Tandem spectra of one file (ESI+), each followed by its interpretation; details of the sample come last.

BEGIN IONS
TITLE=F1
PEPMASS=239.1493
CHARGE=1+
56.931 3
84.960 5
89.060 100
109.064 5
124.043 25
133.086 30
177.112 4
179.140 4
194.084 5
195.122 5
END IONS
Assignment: Likely pentaethylene glycol, OCCOCCOCCOCCOCCO or a close isomer (C10H22O6, [M+H]+). Class: Organooxygen compounds. Confidence 0.80. RT 0.8 min.
Candidates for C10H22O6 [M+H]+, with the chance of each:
pentaethylene glycol, OCCOCCOCCOCCOCCO: 0.43
none of these: 0.57
Peak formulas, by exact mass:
m/z 195.122 C8H19O5+
m/z 177.112 C8H17O4+
m/z 133.086 C6H13O3+
m/z 109.064 C7H9O+
m/z 89.060 C4H9O2+

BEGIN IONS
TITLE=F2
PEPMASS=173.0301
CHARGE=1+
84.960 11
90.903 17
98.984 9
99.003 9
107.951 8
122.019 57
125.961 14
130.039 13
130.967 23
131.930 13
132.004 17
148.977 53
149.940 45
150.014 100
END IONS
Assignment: Likely inorganic or metal-containing ion. Confidence 0.80. RT 0.8 min.

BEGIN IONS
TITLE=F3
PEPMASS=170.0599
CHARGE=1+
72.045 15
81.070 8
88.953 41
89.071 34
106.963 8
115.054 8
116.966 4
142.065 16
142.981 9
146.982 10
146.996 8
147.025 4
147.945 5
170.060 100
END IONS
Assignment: Ion formula C11H8NO+; adduct and structure open. A better scan would help confirm this. RT 0.8 min.

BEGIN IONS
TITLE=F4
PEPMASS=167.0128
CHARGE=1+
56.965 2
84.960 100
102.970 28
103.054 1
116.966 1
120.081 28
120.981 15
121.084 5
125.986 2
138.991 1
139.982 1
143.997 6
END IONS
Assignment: Likely calcium adduct ion: CaC5H7N2O2+. Confidence 0.86. RT 0.9 min.

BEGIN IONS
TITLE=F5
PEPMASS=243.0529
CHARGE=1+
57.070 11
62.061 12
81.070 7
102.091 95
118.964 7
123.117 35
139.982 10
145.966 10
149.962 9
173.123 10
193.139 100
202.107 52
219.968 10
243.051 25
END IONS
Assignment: Ion formula probably C11H12KN2O2+. Another ion of the same compound would help confirm this. RT 0.9 min.

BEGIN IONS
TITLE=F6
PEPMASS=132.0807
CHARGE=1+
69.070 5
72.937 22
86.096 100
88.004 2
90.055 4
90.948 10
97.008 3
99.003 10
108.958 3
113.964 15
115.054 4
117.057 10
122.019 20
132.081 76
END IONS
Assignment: Ion formula probably C9H10N+. Much of the strong signal is not assigned to this ion. RT 0.9 min.

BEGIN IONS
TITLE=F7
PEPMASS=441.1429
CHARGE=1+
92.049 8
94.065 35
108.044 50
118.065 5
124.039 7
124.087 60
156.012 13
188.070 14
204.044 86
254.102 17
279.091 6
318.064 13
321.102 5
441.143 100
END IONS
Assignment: Likely Cc1cc(C)nc(NS(=O)(=O)c2ccc(NC3OC(CO)C(O)C(O)C3O)cc2)n1 (C18H24N4O7S, [M+H]+). Class: Benzene and substituted derivatives. Confidence 0.72. RT 0.9 min.
Candidates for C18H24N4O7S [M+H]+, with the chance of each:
Cc1cc(C)nc(NS(=O)(=O)c2ccc(NC3OC(CO)C(O)C(O)C3O)cc2)n1: 0.72
none of these: 0.28
Peak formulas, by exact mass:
m/z 441.143 C18H25N4O7S+ (precursor)
m/z 321.102 C14H17N4O3S+
m/z 318.064 C12H16NO7S+
m/z 279.091 C12H15N4O2S+
m/z 254.102 C12H16NO5+
m/z 188.070 C11H10NO2+
m/z 156.012 C6H6NO2S+
m/z 124.087 C6H10N3+
m/z 124.039 C6H6NO2+
m/z 118.065 C8H8N+
m/z 108.044 C6H6NO+
m/z 94.065 C6H8N+
m/z 92.049 C6H6N+

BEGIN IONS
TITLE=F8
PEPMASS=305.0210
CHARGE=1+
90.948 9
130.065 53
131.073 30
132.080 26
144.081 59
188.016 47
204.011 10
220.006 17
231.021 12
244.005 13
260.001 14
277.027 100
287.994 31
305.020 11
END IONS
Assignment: Likely iron adduct ion: FeC12H13N2O4+. Confidence 0.71. RT 0.9 min.

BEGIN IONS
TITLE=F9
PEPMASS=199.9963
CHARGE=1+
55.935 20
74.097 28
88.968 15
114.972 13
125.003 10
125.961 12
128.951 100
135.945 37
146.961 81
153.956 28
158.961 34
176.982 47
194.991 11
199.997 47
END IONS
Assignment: Likely inorganic or metal-containing ion. Confidence 0.80. RT 1.0 min.

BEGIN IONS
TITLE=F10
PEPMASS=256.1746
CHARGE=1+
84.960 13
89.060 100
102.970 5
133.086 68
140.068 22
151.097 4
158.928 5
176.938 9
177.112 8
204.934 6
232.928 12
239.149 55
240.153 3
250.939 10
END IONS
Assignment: Likely pentaethylene glycol, OCCOCCOCCOCCOCCO (C10H22O6, [M+NH4]+). Class: Organooxygen compounds. Confidence 0.83. RT 1.0 min.
Candidates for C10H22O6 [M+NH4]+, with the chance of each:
pentaethylene glycol, OCCOCCOCCOCCOCCO: 0.83
none of these: 0.17
Peak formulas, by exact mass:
m/z 239.149 C10H23O6+
m/z 177.112 C8H17O4+
m/z 133.086 C6H13O3+
m/z 89.060 C4H9O2+

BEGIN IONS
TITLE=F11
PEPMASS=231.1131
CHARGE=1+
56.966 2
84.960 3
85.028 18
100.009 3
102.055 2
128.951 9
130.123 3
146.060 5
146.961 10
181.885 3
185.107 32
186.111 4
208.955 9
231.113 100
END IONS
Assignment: Ion formula probably C13H15N2O2+. Confidence 0.86. RT 1.0 min.
Candidates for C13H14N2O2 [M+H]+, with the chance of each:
Tetrahydroharman-3-carboxylic acid, CC1NC(C(=O)O)Cc2c1[nH]c1ccccc21: 0.27
none of these: 0.73
Peak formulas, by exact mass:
m/z 231.113 C13H15N2O2+ (precursor)
m/z 185.107 C12H13N2+
m/z 146.060 C9H8NO+
m/z 102.055 C4H8NO2+
m/z 85.028 C4H5O2+

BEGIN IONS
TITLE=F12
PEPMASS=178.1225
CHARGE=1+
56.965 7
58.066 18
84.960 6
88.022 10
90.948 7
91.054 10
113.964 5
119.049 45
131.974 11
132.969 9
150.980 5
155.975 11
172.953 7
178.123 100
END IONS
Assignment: Ion formula C11H16NO+; adduct and structure open. RT 1.0 min.

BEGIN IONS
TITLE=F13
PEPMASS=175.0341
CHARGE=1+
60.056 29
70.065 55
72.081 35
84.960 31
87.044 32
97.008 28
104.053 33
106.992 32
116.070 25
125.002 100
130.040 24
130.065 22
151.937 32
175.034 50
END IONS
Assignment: Formula: undetermined. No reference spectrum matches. RT 1.0 min.

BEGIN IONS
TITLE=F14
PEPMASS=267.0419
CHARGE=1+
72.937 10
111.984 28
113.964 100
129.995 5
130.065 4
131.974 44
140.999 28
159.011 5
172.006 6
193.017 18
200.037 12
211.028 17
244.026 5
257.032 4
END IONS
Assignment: Likely iron adduct ion: FeC10H15N2O3+. Confidence 0.91. RT 1.0 min.

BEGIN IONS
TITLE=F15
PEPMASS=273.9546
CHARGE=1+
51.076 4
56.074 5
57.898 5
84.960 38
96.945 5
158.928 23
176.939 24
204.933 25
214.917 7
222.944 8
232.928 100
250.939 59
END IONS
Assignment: Likely inorganic or metal-containing ion. Confidence 0.80. RT 1.1 min.

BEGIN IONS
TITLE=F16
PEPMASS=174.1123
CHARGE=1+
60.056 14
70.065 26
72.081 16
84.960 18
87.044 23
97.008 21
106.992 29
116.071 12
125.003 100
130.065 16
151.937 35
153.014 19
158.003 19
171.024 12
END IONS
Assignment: Ion formula probably C8H16NO3+. A better scan would help confirm this. Much of the strong signal is not assigned to this ion. RT 1.1 min.

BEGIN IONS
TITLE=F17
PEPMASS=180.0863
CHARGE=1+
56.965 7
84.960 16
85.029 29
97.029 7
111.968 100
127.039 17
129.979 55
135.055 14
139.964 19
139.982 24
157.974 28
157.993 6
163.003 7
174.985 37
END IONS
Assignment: Ion formula probably C6H14NO5+. Much of the strong signal is not assigned to this ion. RT 1.1 min.

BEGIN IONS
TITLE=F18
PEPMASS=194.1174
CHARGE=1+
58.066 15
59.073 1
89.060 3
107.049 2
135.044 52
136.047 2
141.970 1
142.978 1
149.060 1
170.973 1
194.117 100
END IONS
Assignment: [M]+ of C11H16NO2; best candidate, uncertain: (4-carboxyphenyl)methyl-trimethylazanium, C[N+](C)(C)Cc1ccc(C(=O)O)cc1. Confidence 0.57. RT 1.1 min.
Candidates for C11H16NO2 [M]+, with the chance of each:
(4-carboxyphenyl)methyl-trimethylazanium, C[N+](C)(C)Cc1ccc(C(=O)O)cc1: 0.57
(3-carboxyphenyl)methyl-trimethylazanium, C[N+](C)(C)Cc1cccc(C(=O)O)c1: 0.06
none of these: 0.37
Peak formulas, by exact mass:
m/z 194.117 C11H16NO2+ (precursor)
m/z 135.044 C8H7O2+
m/z 107.049 C7H7O+
m/z 58.066 C3H8N+

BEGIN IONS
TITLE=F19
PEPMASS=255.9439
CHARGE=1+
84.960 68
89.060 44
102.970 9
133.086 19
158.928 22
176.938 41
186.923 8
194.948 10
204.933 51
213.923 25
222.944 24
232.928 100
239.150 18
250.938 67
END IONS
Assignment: Likely inorganic or metal-containing ion. Confidence 0.80. RT 1.1 min.

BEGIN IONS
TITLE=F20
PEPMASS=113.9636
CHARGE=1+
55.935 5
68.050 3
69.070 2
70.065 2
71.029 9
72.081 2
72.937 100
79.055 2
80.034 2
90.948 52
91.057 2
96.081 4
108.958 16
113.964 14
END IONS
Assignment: Likely iron adduct ion: FeC2H4NO+. Confidence 0.97. RT 1.1 min.

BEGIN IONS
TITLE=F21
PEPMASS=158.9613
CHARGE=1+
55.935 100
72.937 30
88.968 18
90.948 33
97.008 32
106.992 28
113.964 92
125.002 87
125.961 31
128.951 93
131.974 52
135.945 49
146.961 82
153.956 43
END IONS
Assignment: Likely inorganic or metal-containing ion. Confidence 0.80. RT 1.1 min.

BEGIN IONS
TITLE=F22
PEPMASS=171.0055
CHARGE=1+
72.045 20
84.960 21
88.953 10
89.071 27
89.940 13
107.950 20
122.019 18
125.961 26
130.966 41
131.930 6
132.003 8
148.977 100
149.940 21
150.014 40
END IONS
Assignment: Likely inorganic or metal-containing ion. Confidence 0.80. RT 1.1 min.

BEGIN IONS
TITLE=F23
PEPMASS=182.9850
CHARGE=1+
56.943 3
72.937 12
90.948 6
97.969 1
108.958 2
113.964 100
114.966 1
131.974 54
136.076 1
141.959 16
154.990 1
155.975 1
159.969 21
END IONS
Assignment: Likely inorganic or metal-containing ion. Confidence 0.80. RT 1.1 min.

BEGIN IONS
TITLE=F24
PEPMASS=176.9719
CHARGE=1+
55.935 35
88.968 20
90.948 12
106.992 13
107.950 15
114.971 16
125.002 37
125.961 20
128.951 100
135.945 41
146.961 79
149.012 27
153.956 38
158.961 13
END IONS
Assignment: Likely inorganic or metal-containing ion. Confidence 0.80. RT 1.1 min.

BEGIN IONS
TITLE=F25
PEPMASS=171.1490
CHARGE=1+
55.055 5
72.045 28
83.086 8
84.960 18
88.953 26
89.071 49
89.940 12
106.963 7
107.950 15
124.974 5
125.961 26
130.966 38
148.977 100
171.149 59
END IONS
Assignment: Ion formula probably C9H19N2O+. Much of the strong signal is not assigned to this ion. RT 1.1 min.

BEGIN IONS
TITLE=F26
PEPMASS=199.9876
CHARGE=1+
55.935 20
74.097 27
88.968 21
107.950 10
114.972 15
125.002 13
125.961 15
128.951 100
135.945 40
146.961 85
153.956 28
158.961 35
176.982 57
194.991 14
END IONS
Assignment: Likely inorganic or metal-containing ion. Confidence 0.80. RT 1.1 min.

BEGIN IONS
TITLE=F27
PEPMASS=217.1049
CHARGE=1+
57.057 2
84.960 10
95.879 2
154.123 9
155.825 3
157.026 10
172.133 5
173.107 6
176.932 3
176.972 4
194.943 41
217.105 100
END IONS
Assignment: Likely inorganic or metal-containing ion. A better scan would help confirm this. Confidence 0.78. RT 1.1 min.

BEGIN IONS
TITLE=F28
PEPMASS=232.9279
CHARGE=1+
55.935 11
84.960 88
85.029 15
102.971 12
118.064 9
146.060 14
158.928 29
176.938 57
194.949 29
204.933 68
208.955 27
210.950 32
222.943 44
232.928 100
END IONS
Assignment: Likely inorganic or metal-containing ion. Confidence 0.80. RT 1.1 min.

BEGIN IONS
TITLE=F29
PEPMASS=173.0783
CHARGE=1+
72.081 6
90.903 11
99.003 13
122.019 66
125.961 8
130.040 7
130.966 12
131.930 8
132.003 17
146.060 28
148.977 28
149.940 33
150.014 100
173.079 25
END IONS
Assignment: Ion formula probably C6H14NaO4+. The call may need more than this one scan. Much of the strong signal is not assigned to this ion. RT 1.1 min.
